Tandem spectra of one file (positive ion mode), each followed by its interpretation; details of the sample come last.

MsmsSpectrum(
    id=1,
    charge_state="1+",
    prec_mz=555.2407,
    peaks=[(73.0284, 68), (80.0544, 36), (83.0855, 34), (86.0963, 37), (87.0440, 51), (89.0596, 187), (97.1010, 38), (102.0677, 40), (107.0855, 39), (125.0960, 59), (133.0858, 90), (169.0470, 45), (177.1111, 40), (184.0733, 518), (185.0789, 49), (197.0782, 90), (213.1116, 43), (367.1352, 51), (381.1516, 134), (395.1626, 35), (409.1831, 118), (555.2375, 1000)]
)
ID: Precursor loses C6H10O4 to 409.1831. Low-mass fragments fit 133.0858 C6H13O3+, 125.0960 C8H13O+, 107.0855 C8H11+, 97.1010 C7H13+, 89.0596 C4H9O2+, 87.0440 C4H7O2+, 86.0963 C5H12N+, 73.0284 C3H5O2+. Elutes at 4.9 min.

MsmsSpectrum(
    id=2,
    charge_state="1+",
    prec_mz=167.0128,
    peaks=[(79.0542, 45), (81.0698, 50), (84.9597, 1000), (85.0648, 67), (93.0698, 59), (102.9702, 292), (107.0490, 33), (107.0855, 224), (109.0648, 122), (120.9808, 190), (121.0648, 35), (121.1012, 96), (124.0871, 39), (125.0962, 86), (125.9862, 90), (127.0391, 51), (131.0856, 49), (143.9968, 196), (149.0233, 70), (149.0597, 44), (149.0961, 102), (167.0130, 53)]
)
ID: Reads as calcium adduct ion (CaC5H7N2O2+). Elutes at 5.0 min.

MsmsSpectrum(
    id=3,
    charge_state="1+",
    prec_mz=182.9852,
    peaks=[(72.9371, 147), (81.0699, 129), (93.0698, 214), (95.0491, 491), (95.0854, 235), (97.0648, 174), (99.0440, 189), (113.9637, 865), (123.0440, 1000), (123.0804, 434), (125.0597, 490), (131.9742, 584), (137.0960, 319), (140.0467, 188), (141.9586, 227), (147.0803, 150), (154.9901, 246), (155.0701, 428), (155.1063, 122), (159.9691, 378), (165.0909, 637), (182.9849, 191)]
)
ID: Reads as iron adduct ion (FeC5H7N2O2+). Elutes at 4.9 min.

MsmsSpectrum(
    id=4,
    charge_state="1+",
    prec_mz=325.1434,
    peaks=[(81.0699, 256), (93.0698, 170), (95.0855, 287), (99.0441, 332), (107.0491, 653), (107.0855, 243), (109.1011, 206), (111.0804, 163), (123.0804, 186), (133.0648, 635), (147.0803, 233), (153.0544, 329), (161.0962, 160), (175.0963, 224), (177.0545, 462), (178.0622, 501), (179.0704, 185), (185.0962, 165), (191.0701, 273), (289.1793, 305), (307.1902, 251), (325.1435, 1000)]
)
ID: Ion formula probably C20H21O4+. Elutes at 5.0 min.

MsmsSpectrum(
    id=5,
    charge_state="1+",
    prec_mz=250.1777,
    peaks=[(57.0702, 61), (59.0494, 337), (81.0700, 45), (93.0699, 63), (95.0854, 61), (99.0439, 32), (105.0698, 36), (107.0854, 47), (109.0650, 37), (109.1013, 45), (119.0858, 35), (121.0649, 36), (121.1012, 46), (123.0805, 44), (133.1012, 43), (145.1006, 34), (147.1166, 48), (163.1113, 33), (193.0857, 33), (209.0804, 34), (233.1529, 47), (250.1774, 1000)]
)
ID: Tentatively 13-aminotridec-8-enoic acid, NCCCCC=CCCCCCCC(=O)O or a related isomer (C13H25NO2, [M+Na]+). This ion alone may not settle the call. Elutes at 4.9 min.

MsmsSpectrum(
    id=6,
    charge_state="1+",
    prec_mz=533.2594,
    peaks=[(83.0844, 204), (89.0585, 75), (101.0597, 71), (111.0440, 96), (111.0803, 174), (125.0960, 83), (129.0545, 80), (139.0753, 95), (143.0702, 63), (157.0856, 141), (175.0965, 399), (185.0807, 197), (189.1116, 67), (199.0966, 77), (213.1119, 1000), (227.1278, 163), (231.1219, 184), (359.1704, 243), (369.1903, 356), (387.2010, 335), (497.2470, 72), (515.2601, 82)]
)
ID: Precursor loses C6H10O4 to 387.2010. Ion formula probably C25H41O12+. Elutes at 4.9 min.

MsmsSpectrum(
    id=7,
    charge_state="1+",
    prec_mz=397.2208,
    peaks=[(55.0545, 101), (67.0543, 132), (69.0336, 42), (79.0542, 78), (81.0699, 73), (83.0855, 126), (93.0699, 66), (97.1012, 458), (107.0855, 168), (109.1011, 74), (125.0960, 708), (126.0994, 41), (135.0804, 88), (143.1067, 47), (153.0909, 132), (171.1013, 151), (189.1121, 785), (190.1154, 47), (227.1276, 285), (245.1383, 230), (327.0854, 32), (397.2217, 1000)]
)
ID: Low-mass fragments fit 171.1013 C9H15O3+, 135.0804 C9H11O+, 125.0960 C8H13O+, 107.0855 C8H11+, 97.1012 C7H13+, 83.0855 C6H11+, 67.0543 C5H7+, 55.0545 C4H7+. Tentative formulas, best first: C21H33O7+ (95% of fragment height). Elutes at 4.8 min.

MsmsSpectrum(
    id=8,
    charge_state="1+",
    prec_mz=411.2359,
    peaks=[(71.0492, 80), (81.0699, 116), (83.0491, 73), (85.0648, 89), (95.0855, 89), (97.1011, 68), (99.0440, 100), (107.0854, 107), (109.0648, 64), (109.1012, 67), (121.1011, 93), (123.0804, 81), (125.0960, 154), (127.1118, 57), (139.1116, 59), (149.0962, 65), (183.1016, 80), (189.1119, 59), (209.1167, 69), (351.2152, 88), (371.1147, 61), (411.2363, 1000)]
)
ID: Precursor loses C2H4O2 to 351.2152. Ion formula probably C22H35O7+. This ion alone may not settle the call. Elutes at 5.0 min.

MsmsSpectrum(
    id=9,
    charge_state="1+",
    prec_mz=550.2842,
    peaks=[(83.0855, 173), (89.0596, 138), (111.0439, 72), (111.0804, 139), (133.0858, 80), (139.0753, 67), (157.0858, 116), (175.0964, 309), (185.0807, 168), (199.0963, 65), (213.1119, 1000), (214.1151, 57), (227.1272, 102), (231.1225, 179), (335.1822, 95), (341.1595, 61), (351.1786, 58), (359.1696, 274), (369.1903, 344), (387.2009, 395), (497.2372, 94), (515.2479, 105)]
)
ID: Precursor loses H2O + NH3 to 515.2479. Low-mass fragments fit 157.0858 C8H13O3+, 133.0858 C6H13O3+, 111.0804 C7H11O+, 111.0439 C6H7O2+, 89.0596 C4H9O2+, 83.0855 C6H11+. Tentative formulas, best first: C25H44NO12+ (96% of fragment height). The first would be C25H40O12 as [M+NH4]+. Elutes at 4.9 min.

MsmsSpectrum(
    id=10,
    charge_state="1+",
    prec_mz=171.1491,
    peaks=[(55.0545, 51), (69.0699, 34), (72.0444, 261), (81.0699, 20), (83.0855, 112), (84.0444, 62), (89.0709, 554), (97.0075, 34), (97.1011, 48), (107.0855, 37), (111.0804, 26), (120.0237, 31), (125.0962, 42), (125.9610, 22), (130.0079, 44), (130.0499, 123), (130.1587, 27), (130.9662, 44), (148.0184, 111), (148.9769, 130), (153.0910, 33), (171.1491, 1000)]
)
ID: Ion C9H19N2O+, likely [M+H]+ of C9H18N2O; structure open. Elutes at 4.9 min.
Ranked candidates for C9H18N2O [M+H]+: 3-Cyclohexyl-1,1-dimethylurea, CN(C)C(=O)NC1CCCCC1, p=14%; other, p=86%

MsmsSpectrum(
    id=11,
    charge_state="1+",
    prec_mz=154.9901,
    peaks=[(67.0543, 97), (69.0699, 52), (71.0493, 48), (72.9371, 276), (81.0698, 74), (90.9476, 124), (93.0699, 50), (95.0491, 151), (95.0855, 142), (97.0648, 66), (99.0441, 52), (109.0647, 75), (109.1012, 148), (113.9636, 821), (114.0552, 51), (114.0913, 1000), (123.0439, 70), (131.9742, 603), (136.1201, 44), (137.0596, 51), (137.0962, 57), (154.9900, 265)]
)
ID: Reads as iron adduct ion (FeC4H7N2O+). This scan alone may not settle the call. Elutes at 4.9 min.

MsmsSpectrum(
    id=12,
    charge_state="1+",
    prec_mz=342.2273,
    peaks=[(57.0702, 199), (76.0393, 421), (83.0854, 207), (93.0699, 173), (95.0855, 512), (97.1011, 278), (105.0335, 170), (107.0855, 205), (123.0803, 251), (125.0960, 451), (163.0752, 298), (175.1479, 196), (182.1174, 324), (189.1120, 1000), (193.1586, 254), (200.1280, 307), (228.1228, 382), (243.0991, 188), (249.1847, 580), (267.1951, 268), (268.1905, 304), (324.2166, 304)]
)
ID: Precursor loses H2O to 324.2166, C2H5NO2 to 267.1951. Tentatively the lipid FA 16:2;O2 amide of glycine (C18H31NO5, [M+H]+). Elutes at 4.9 min.

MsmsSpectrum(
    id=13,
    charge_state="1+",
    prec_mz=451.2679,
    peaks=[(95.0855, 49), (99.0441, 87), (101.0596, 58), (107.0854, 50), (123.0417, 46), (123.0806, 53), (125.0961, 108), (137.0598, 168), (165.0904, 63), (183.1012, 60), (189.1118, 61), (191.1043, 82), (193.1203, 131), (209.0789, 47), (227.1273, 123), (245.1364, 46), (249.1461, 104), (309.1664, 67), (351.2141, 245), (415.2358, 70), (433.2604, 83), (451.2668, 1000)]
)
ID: Low-mass fragments fit 137.0598 C8H9O2+, 125.0961 C8H13O+, 123.0806 C8H11O+, 107.0854 C8H11+, 101.0596 C5H9O2+, 99.0441 C5H7O2+, 95.0855 C7H11+. Tentative formulas, best first: C23H40NaO7+ (90% of fragment height). Elutes at 5.0 min.

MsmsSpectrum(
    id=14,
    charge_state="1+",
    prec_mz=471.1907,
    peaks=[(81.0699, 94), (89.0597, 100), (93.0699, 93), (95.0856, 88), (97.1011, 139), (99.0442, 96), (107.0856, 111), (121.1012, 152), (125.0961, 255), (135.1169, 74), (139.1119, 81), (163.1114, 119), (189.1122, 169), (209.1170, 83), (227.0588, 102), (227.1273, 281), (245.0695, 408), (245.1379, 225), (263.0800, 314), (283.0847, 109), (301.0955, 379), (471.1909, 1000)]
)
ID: Low-mass fragments fit 163.1114 C11H15O+, 125.0961 C8H13O+, 121.1012 C9H13+, 107.0856 C8H11+, 99.0442 C5H7O2+, 97.1011 C7H13+, 89.0597 C4H9O2+, 81.0699 C6H9+. Tentative formulas, best first: C19H37O9P2+ (100% of fragment height); C20H31N4O7S+ (100% of fragment height). Elutes at 4.8 min.

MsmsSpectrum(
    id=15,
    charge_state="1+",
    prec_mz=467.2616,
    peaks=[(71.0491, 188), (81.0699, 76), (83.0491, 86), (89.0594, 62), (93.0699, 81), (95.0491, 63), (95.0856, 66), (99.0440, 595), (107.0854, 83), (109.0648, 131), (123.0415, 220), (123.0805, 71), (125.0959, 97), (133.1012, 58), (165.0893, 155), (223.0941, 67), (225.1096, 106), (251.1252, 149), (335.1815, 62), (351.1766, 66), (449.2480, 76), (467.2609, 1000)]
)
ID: Ion formula probably C23H40NaO8+. This spectrum alone may not be enough to confirm it. Elutes at 4.8 min.

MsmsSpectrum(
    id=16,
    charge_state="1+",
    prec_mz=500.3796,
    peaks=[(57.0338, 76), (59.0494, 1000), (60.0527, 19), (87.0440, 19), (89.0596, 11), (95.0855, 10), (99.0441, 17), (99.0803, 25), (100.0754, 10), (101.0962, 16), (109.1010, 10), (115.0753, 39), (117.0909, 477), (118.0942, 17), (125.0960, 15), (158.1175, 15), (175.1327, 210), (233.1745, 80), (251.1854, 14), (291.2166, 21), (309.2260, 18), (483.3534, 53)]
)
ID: Likely PPG (8), CC(O)COC(C)COC(C)COC(C)COC(C)COC(C)COC(C)COC(C)CO (C24H50O9, [M+NH4]+). Class: Organooxygen compounds. Elutes at 4.8 min.
Ranked candidates for C24H50O9 [M+NH4]+: PPG (8), CC(O)COC(C)COC(C)COC(C)COC(C)COC(C)COC(C)COC(C)CO, p=72%; CC(O)COC(C)COC(C)COC(C)COCC(C)OCC(C)OCC(C)OCC(C)O, p=6%; other, p=22%

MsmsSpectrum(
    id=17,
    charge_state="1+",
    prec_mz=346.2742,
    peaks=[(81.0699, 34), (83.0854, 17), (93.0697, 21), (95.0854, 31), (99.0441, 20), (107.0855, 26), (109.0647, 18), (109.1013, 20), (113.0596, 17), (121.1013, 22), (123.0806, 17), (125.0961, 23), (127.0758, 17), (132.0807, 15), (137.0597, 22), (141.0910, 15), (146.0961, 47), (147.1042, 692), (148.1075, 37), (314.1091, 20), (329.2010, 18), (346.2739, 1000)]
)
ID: Low-mass fragments fit 146.0961 C10H12N+. Tentative formulas, best first: C22H36NO2+ (87% of fragment height). The first would be C22H35NO2 as [M+H]+. Elutes at 5.0 min.

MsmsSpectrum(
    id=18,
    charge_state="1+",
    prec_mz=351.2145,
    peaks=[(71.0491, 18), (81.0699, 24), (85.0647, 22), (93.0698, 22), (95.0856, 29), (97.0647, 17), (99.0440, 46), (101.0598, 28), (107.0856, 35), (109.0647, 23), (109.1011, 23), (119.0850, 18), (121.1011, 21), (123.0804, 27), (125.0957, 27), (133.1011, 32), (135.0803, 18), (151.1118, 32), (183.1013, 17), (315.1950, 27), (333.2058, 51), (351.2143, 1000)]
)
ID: Ion C20H31O5+, likely [M+H]+ of C20H30O5; structure open. Elutes at 5.0 min.

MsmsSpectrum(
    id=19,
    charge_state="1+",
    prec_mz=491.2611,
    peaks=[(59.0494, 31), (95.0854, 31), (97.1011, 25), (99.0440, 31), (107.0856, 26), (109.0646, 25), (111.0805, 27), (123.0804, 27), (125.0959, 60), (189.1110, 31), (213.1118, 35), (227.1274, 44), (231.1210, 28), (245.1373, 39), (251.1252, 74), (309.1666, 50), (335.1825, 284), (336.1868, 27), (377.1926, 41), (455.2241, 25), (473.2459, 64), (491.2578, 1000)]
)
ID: Low-mass fragments fit 125.0959 C8H13O+, 123.0804 C8H11O+, 111.0805 C7H11O+, 107.0856 C8H11+, 99.0440 C5H7O2+, 97.1011 C7H13+, 95.0854 C7H11+, 59.0494 C3H7O+. Tentative formulas, best first: C25H40NaO8+ (86% of fragment height). Elutes at 4.8 min.

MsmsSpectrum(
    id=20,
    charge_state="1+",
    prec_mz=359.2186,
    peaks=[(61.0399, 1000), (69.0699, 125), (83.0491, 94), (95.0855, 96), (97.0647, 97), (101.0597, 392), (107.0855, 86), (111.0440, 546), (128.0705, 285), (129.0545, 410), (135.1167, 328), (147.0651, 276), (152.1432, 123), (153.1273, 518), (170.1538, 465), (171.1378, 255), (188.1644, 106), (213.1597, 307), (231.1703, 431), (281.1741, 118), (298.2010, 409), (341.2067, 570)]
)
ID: Precursor loses C6H10O4 to 213.1597. Low-mass fragments fit 170.1538 C10H20NO+, 153.1273 C10H17O+, 147.0651 C6H11O4+, 135.1167 C10H15+, 129.0545 C6H9O3+, 128.0705 C6H10NO2+, 111.0440 C6H7O2+, 101.0597 C5H9O2+. Tentative formulas, best first: C17H31N2O6+ (100% of fragment height). The first would be C17H30N2O6 as [M+H]+. Elutes at 4.8 min.

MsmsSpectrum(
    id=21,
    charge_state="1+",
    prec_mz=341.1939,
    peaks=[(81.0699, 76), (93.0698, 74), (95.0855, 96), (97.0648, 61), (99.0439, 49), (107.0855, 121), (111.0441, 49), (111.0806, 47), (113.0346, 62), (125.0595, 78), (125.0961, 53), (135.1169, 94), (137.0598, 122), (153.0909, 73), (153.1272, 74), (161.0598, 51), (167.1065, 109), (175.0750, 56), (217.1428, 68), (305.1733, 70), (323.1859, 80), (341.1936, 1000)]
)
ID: Precursor loses 2 H2O to 305.1733. Low-mass fragments fit 153.1272 C10H17O+, 137.0598 C8H9O2+, 135.1169 C10H15+, 125.0595 C7H9O2+, 107.0855 C8H11+, 95.0855 C7H11+, 93.0698 C7H9+, 81.0699 C6H9+. Elutes at 4.8 min.

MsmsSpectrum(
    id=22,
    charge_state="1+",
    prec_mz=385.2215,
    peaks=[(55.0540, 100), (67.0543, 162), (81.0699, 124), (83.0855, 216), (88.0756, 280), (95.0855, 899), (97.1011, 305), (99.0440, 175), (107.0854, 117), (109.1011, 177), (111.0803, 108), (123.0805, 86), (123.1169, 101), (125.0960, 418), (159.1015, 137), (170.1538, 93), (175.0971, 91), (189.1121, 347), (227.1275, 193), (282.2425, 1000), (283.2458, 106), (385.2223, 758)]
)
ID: Ion formula probably C20H33O7+. This ion alone may not settle the call. Elutes at 4.8 min.

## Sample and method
Source given for the study: built environment
Mass spectrometer: Q Exactive
Material: plastic surface swab
Surface location: elevator_DoorClose
Extract: 50% ethanol
Method: C18 positive ESI Q Exactive Plus
Setting: research building
Dataset: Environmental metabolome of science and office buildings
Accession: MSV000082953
